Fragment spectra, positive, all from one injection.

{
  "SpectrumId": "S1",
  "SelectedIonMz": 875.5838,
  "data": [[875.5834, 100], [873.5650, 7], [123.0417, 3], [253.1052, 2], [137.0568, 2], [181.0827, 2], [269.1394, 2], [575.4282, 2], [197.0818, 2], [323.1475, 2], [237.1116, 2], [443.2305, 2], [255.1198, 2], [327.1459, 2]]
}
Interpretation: No formula scored well. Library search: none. Retention 478 s.

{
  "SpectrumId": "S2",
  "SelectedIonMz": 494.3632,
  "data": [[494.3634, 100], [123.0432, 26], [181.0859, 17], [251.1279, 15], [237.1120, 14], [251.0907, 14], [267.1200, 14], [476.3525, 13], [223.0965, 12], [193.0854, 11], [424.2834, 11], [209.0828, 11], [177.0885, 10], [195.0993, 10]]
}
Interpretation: Neutral losses: H2O to 476.3525. No formula scored well. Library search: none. Retention 421 s.

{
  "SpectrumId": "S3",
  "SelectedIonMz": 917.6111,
  "data": [[527.3011, 100, "C31H43O7+"], [415.1760, 90, "C23H27O7+"], [471.2386, 88], [581.2380, 31, "C32H37O10+"], [528.3037, 31], [416.1800, 25], [472.2420, 23], [563.2269, 22], [619.2902, 18, "C36H43O9+"], [731.4157, 17, "C44H59O9+"], [675.3527, 16, "C40H51O9+"], [637.3008, 16, "C36H45O10+"], [582.2422, 11], [583.3642, 10, "C35H51O7+"]]
}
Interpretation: Tentatively CC(C)(C)c1cc(CCC(=O)OCC(CO)(COC(=O)CCc2cc(C(C)(C)C)c(O)c(C(C)(C)C)c2)COC(=O)CCc2cc(C(C)(C)C)c(O)c(C(C)(C)C)c2)cc(C(C)(C)C)c1O (C56H84O10, [M+H]+). This scan alone may not settle the call. Confidence 0.65. Retention 420 s.
Structure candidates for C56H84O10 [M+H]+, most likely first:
- CC(C)(C)c1cc(CCC(=O)OCC(CO)(COC(=O)CCc2cc(C(C)(C)C)c(O)c(C(C)(C)C)c2)COC(=O)CCc2cc(C(C)(C)C)c(O)c(C(C)(C)C)c2)cc(C(C)(C)C)c1O, p=0.65
- none of these, p=0.35

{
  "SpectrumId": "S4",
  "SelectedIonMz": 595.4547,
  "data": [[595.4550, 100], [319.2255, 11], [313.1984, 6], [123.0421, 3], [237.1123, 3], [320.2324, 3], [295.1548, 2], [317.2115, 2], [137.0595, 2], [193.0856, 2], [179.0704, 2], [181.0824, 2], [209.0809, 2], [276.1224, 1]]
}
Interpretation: Ranked ion formulas (unconfirmed): C33H64NaO7+ (score 0.09, explains 92%). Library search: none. Retention 433 s.

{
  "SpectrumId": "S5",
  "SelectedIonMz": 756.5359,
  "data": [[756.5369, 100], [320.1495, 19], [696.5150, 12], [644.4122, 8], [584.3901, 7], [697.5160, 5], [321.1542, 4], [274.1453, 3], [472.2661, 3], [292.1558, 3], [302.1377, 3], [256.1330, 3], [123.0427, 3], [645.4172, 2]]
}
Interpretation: Neutral losses: C2H4O2 to 696.5150. No formula scored well. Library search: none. Retention 470 s.

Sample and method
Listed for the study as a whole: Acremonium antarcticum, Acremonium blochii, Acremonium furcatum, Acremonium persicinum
Instrument: impact HD
Preparation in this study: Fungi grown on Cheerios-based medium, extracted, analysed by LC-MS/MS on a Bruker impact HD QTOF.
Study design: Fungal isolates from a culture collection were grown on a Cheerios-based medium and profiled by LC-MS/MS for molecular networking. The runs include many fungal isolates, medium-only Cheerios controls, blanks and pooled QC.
Medium: Cheerios-based medium
Method: LC-MS/MS, Bruker impact HD
Dataset: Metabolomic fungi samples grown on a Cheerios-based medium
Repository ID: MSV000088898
